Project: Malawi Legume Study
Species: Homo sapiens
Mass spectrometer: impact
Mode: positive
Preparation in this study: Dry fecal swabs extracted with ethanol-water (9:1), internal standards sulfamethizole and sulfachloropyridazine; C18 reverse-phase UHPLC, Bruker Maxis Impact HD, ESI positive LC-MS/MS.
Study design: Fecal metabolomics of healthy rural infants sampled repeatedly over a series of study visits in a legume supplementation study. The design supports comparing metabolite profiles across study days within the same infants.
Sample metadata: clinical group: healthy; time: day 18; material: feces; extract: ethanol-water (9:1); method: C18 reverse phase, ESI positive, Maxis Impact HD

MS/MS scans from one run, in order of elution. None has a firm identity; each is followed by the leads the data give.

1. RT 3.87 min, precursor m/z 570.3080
VS (>50%):
570.313 [precursor]
S (20-50%):
255.211 [C19H27+] / 412.320 [C27H42NO2+] / 510.286 [C27H44NO6S+]
M (5-20%):
165.091 [C10H13O2+] / 394.306 [C24H42O4+•] / 413.327 [C24H45O5+] / 455.337 [C26H47O6+] / 472.343 [C29H46NO4+] / 511.293 [C27H45NO6S+•]
What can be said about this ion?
Best ion formula, uncertain: C29H48NO8S+. A better scan would help confirm this. Confidence 0.79.

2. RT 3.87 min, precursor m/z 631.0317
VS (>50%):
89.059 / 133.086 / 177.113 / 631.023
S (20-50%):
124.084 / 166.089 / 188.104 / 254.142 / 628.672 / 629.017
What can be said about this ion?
By mass alone: 89.059 C4H9O2+. Possible markers: 89.059 (polyethylene glycol unit). No formula scored well. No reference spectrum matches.

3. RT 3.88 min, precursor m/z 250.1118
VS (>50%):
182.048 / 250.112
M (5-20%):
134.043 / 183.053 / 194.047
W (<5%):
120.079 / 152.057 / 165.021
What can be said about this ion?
Best ion formula, uncertain: C11H16N5S+. A better scan would help confirm this.

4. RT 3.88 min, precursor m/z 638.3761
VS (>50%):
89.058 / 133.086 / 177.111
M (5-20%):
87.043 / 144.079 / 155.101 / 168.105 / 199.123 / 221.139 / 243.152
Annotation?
By mass alone: 133.086 C6H13O3+, 87.043 C4H7O2+. Possible markers: 133.086 (polyethylene glycol unit). No formula scored well. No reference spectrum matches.

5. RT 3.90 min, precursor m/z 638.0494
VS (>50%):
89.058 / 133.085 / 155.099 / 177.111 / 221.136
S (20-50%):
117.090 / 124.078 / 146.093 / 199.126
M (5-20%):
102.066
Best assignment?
No formula scored well. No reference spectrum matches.

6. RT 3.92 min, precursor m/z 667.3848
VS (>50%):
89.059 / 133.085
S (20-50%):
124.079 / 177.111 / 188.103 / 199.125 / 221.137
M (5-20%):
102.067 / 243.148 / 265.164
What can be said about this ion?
By mass alone: 89.059 C4H9O2+. Possible markers: 89.059 (polyethylene glycol unit). No formula scored well. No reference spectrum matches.

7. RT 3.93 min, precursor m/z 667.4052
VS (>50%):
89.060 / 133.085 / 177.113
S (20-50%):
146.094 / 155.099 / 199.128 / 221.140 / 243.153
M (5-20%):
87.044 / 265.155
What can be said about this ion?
By mass alone: 89.060 C4H9O2+, 87.044 C4H7O2+. Possible markers: 89.060 (polyethylene glycol unit). No formula scored well. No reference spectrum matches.

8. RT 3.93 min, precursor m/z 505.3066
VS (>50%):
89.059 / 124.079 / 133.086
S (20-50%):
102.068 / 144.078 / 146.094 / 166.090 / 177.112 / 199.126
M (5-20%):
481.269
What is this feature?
By mass alone: 133.086 C6H13O3+. Possible markers: 133.086 (polyethylene glycol unit). No formula scored well. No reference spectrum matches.

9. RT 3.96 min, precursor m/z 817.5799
VS (>50%):
355.263 [C24H35O2+] / 373.275 [C24H37O3+]
S (20-50%):
356.271 [C24H36O2+•] / 374.277 / 391.287
M (5-20%):
213.166 / 259.167 / 436.008 / 548.874 / 728.273
Best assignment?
Best ion formula, uncertain: C48H81O10+. Confidence 0.80.

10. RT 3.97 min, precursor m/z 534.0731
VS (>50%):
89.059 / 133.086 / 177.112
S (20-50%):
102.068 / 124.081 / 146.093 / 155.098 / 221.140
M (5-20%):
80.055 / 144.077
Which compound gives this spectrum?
By mass alone: 89.059 C4H9O2+. Possible markers: 89.059 (polyethylene glycol unit). No formula scored well. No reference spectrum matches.

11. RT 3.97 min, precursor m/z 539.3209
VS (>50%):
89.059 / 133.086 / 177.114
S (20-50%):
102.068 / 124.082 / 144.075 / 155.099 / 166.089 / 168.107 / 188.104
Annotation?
By mass alone: 133.086 C6H13O3+, 89.059 C4H9O2+. Possible markers: 133.086 (polyethylene glycol unit), 89.059 (polyethylene glycol unit). No formula scored well. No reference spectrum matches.

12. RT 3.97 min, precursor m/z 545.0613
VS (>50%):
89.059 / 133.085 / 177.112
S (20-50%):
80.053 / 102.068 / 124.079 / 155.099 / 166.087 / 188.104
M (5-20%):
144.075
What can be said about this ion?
By mass alone: 89.059 C4H9O2+. Possible markers: 89.059 (polyethylene glycol unit). No formula scored well. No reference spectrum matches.

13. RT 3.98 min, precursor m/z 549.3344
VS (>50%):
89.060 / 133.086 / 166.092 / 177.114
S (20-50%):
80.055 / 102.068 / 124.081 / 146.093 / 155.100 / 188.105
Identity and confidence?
By mass alone: 89.060 C4H9O2+. Possible markers: 89.060 (polyethylene glycol unit). No formula scored well. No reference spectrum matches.

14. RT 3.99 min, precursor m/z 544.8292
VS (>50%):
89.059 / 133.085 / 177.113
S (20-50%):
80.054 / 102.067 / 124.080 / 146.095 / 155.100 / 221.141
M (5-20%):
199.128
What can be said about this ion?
By mass alone: 89.059 C4H9O2+. Possible markers: 89.059 (polyethylene glycol unit). No formula scored well. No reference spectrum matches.

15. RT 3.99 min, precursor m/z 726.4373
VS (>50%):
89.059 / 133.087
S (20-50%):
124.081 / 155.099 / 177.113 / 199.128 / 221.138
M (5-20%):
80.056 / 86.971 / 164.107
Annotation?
By mass alone: 164.107 C10H14NO+, 89.059 C4H9O2+. Possible markers: 89.059 (polyethylene glycol unit). No formula scored well. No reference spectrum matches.

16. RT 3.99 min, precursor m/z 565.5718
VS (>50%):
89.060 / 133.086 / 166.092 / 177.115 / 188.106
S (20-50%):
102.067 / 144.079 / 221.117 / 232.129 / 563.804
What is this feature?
By mass alone: 89.060 C4H9O2+. Possible markers: 89.060 (polyethylene glycol unit). No formula scored well. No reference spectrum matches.

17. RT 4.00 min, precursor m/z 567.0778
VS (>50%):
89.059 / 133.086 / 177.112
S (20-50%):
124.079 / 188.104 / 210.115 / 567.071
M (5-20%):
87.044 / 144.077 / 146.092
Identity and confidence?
By mass alone: 89.059 C4H9O2+, 87.044 C4H7O2+. Possible markers: 89.059 (polyethylene glycol unit). No formula scored well. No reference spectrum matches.

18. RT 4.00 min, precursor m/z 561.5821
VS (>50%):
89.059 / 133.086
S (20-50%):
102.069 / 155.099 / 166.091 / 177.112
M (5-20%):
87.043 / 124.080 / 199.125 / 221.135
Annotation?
By mass alone: 89.059 C4H9O2+, 87.043 C4H7O2+. Possible markers: 89.059 (polyethylene glycol unit). No formula scored well. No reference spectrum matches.

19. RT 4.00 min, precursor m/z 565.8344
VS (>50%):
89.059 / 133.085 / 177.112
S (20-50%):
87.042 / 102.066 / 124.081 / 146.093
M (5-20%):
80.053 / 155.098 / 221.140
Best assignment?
By mass alone: 102.066 C3H8N3O+, 89.059 C4H9O2+. Possible markers: 89.059 (polyethylene glycol unit). No formula scored well. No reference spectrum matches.

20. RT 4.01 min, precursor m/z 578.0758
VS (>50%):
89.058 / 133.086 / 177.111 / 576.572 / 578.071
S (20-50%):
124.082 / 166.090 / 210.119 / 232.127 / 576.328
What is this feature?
No formula scored well. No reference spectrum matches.

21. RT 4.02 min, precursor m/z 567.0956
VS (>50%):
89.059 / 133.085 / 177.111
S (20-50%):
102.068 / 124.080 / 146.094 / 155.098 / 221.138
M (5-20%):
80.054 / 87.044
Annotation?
By mass alone: 89.059 C4H9O2+, 87.044 C4H7O2+. Possible markers: 89.059 (polyethylene glycol unit). No formula scored well. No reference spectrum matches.

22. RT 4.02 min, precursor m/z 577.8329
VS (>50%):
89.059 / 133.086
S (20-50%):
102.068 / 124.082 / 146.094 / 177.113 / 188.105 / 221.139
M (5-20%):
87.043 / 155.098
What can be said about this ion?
By mass alone: 89.059 C4H9O2+, 87.043 C4H7O2+. Possible markers: 89.059 (polyethylene glycol unit). No formula scored well. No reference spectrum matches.

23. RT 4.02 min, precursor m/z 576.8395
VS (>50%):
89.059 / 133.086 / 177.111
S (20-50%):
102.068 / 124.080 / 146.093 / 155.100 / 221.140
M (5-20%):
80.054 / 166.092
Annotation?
By mass alone: 133.086 C6H13O3+, 89.059 C4H9O2+. Possible markers: 133.086 (polyethylene glycol unit), 89.059 (polyethylene glycol unit). No formula scored well. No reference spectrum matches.

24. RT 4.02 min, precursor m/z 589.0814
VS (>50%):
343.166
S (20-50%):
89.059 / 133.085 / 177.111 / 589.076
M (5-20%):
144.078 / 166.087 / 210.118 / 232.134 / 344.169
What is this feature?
By mass alone: 89.059 C4H9O2+. Possible markers: 89.059 (polyethylene glycol unit). No formula scored well. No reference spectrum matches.

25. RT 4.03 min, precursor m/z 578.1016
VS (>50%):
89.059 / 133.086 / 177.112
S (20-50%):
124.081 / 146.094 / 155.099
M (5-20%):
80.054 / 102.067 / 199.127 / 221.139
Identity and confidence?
By mass alone: 89.059 C4H9O2+. Possible markers: 89.059 (polyethylene glycol unit). No formula scored well. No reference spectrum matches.

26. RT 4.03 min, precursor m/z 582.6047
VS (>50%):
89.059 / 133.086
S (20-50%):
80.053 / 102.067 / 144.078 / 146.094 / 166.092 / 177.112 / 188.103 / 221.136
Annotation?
By mass alone: 133.086 C6H13O3+, 89.059 C4H9O2+. Possible markers: 133.086 (polyethylene glycol unit), 89.059 (polyethylene glycol unit). No formula scored well. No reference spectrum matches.

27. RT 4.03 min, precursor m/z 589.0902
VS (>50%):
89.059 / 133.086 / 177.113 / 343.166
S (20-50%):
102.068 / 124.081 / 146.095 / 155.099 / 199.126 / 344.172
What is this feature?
By mass alone: 133.086 C6H13O3+, 89.059 C4H9O2+. Possible markers: 133.086 (polyethylene glycol unit), 89.059 (polyethylene glycol unit). No formula scored well. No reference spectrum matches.

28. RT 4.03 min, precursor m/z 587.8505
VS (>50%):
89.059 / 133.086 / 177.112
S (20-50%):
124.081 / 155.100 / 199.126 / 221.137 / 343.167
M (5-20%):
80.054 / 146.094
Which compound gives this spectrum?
By mass alone: 133.086 C6H13O3+, 89.059 C4H9O2+. Possible markers: 133.086 (polyethylene glycol unit), 89.059 (polyethylene glycol unit). No formula scored well. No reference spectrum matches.

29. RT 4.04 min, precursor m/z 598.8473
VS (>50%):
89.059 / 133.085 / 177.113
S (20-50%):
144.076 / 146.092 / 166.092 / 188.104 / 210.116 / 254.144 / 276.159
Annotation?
By mass alone: 144.076 C5H10N3O2+, 89.059 C4H9O2+. Possible markers: 89.059 (polyethylene glycol unit). No formula scored well. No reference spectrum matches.

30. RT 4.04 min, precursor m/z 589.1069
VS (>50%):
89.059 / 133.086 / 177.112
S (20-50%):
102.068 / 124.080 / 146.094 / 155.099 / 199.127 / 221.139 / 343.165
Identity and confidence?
By mass alone: 89.059 C4H9O2+. Possible markers: 89.059 (polyethylene glycol unit). No formula scored well. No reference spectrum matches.
